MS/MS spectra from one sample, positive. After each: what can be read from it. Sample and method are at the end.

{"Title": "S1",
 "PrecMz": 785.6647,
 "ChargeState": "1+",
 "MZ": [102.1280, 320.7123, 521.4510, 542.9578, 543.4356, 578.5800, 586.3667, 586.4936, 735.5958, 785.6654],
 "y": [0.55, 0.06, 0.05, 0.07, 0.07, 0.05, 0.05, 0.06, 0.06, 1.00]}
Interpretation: Ion formula C48H90NaO6+; adduct and structure open. Another ion of the same compound would help confirm this.

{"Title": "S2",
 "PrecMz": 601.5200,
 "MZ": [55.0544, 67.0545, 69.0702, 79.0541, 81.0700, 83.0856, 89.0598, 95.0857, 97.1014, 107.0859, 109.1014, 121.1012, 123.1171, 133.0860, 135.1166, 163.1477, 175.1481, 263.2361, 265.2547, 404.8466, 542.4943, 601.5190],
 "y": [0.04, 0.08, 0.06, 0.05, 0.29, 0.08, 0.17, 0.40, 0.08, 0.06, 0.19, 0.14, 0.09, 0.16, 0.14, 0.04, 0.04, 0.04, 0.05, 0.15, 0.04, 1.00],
 "ann": ["C4H7+", "C5H7+", "C5H9+", "C6H7+", "C6H9+", "C6H11+", "", "C7H11+", "C7H13+", "C8H11+", "C8H13+", "C9H13+", "C9H15+", "", "C10H15+", "C12H19+", "C13H19+", "C18H31O+", "", "", "", "C39H69O4+ precursor"]}
Interpretation: Best ion formula, uncertain: C39H69O4+.

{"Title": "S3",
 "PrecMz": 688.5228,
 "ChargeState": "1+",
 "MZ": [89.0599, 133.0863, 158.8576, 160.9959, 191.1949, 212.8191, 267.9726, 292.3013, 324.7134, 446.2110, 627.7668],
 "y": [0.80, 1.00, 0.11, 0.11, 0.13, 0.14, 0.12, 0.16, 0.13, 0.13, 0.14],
 "ann": ["C4H9O2+", "C6H13O3+", "", "C4H3NO6+•", "", "", "", "C20H38N+", "", "", ""]}
Interpretation: Ion C34H74NO12+, likely [M+NH4]+ of C34H70O12; structure open.
Ranked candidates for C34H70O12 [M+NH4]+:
CCCCCCCCCCCCOCCOCCOCCOCCOCCOCCOCCOCCOCCOCCOCCO 0.17
CCCCCCCOCCOCCOCCOCCOCCOCCOCCOCCOCCOCCOCCOCCCCC 0.05
CCCCCCCCCOCCOCCOCCOCCOCCOCCOCCOCCOCCOCCOCCOCCC 0.04
CCCCCCOCCOCCOCCOCCOCCOCCOCCOCCOCCOCCOCCOCCCCCC 0.04
CCCCCCCCOCCOCCOCCOCCOCCOCCOCCOCCOCCOCCOCCOCCCC 0.03
other 0.67

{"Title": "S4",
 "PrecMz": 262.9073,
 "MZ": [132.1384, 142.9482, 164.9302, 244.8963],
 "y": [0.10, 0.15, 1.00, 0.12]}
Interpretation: Reads as inorganic or metal-containing ion.

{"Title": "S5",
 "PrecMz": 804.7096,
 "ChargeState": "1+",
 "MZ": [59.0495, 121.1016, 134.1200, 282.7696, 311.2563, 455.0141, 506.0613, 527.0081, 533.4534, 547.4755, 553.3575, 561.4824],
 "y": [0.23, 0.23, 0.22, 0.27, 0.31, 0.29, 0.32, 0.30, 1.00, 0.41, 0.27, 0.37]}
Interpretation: Ion formula C50H94NO6+; adduct and structure open.

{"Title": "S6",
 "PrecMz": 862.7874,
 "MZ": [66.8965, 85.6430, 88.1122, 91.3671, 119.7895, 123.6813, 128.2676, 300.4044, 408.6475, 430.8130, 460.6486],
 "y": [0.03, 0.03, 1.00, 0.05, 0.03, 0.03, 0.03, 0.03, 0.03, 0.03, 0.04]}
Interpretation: Ion formula C54H104NO6+; adduct and structure open.

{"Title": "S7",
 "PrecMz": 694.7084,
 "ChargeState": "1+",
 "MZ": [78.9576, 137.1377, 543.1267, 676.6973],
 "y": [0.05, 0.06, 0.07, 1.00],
 "ann": ["", "", "", "C45H90NO2+ (loss of H2O)"]}
Interpretation: Ion C45H92NO3+, likely [M+H]+ of C45H91NO3; structure open. Likely class: Sphingolipids.

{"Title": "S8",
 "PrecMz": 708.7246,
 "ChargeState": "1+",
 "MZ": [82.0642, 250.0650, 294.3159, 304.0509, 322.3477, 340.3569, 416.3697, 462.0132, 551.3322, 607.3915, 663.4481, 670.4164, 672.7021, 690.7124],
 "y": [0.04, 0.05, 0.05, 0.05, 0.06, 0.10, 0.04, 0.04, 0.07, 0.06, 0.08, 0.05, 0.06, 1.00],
 "ann": ["", "", "C20H40N+", "", "C22H44N+", "C22H46NO+", "", "", "", "", "", "", "C46H90NO+ (loss of 2 H2O)", "C46H92NO2+ (loss of H2O)"]}
Interpretation: A weak lead: Cer 46:0;O2, C46H93NO3, [M+H]+.

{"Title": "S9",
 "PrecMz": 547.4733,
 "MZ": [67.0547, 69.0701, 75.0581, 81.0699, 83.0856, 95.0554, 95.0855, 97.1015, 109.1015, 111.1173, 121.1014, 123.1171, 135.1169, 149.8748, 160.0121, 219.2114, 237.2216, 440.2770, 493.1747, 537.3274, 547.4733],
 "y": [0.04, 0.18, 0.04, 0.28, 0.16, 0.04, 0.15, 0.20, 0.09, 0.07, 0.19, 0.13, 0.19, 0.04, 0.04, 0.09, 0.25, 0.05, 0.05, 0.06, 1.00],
 "ann": ["C5H7+", "C5H9+", "", "C6H9+", "C6H11+", "", "C7H11+", "C7H13+", "C8H13+", "C8H15+", "C9H13+", "C9H15+", "C10H15+", "", "", "C16H27+", "C16H29O+", "", "", "", "C35H63O4+ precursor"]}
Interpretation: Best ion formula, uncertain: C35H63O4+.

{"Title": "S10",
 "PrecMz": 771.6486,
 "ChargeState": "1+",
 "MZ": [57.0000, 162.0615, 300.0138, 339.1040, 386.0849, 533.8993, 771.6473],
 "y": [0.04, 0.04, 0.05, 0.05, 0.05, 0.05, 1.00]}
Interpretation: Ion formula C47H88NaO6+; adduct and structure open. Another ion of the same compound would help confirm this.

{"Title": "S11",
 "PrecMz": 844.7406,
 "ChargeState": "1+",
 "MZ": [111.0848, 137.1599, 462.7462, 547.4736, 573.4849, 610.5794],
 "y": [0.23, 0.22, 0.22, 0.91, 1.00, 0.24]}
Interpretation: Ion formula C53H98NO6+; adduct and structure open.

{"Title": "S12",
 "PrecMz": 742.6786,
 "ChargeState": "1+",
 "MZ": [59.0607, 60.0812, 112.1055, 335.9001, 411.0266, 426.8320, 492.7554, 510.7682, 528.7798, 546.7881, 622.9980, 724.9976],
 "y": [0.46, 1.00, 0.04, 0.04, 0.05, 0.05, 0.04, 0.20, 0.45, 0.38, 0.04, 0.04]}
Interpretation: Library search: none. No formula scored well. Fragments with one fitting formula: 60.0812 C3H10N+, 59.0607 C2H7N2+.

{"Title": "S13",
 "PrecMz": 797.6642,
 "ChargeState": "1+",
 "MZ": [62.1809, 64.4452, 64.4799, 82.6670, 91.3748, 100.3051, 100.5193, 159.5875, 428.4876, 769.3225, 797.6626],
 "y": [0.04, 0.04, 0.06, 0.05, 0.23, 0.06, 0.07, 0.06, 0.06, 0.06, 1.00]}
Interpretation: Ion formula C49H90NaO6+; adduct and structure open. Another ion of the same compound would help confirm this.

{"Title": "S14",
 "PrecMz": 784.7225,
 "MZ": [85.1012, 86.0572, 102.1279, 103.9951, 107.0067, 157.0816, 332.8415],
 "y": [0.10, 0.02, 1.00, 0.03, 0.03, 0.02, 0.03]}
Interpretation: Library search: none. No formula scored well. Fragments with one fitting formula: 102.1279 C6H16N+, 85.1012 C6H13+.

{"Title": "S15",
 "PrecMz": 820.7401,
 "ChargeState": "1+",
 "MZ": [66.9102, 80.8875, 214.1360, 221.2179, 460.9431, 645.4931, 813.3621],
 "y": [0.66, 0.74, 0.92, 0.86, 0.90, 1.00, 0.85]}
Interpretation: Best ion formula, uncertain: C51H98NO6+. Some main peaks are unassigned, so the spectrum may be mixed.

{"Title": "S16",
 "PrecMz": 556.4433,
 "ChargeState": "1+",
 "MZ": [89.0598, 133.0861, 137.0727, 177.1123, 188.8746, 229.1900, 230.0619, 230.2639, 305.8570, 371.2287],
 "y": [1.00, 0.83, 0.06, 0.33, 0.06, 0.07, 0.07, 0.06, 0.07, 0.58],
 "ann": ["C4H9O2+", "C6H13O3+", "", "C8H17O4+", "", "", "", "", "", "C16H35O9+ (loss of C12H27N)"]}
Interpretation: [M+NH4]+ of C28H58O9; probably Octaethylene glycol monododecyl ether, CCCCCCCCCCCCOCCOCCOCCOCCOCCOCCOCCOCCO or a near isomer. Likely class: Organooxygen compounds.
Ranked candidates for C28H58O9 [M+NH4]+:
Octaethylene glycol monododecyl ether, CCCCCCCCCCCCOCCOCCOCCOCCOCCOCCOCCOCCO 0.75
other 0.25

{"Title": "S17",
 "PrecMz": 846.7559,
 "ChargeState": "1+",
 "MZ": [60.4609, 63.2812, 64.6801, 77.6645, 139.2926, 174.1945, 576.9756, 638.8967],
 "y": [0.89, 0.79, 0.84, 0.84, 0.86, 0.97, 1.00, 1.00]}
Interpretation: Best ion formula, uncertain: C53H100NO6+. Some main peaks are unassigned, so the spectrum may be mixed.

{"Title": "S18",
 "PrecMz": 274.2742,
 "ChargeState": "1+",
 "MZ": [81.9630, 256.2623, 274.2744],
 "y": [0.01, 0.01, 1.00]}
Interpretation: Ion formula C16H36NO2+; adduct and structure open. A better scan would help confirm this.

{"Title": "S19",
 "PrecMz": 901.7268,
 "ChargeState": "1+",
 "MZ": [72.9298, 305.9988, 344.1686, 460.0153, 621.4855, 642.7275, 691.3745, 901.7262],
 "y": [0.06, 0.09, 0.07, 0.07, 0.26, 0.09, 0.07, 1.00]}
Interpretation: Ion formula C57H98NaO6+; adduct and structure open. Another ion of the same compound would help confirm this.

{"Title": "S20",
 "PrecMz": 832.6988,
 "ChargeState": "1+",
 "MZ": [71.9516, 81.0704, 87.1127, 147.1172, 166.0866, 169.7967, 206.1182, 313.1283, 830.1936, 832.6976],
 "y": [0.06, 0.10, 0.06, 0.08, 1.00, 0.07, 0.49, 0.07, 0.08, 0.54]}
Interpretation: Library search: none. No formula scored well. Fragments with one fitting formula: 147.1172 C11H15+, 81.0704 C6H9+.

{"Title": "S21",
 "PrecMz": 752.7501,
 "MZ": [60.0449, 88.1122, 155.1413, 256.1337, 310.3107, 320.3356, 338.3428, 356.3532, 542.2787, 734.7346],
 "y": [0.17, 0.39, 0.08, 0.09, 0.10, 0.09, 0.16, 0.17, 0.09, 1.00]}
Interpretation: Ion formula C48H98NO4+; adduct and structure open.

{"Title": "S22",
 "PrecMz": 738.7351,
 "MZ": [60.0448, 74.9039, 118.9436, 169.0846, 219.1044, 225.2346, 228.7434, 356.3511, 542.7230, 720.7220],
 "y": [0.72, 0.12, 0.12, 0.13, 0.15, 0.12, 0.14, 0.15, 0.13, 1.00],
 "ann": ["C2H6NO+", "", "", "", "", "", "", "C22H46NO2+", "", "C47H94NO3+ (loss of H2O)"]}
Interpretation: A weak lead: Cer 47:0;O3, C47H95NO4, [M+H]+.

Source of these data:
Sample origin: Homo sapiens
Mass spectrometer: Thermo Q Exactive Orbitrap
Study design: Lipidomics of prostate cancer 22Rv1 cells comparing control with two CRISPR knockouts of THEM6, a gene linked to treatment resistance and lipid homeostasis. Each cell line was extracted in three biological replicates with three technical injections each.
Genotype: wild type control
Strain: 22Rv1
Material: prostate cancer cells
Extract: butanol-methanol 1:1
Sample: condition: 22rv1_CTL
Title: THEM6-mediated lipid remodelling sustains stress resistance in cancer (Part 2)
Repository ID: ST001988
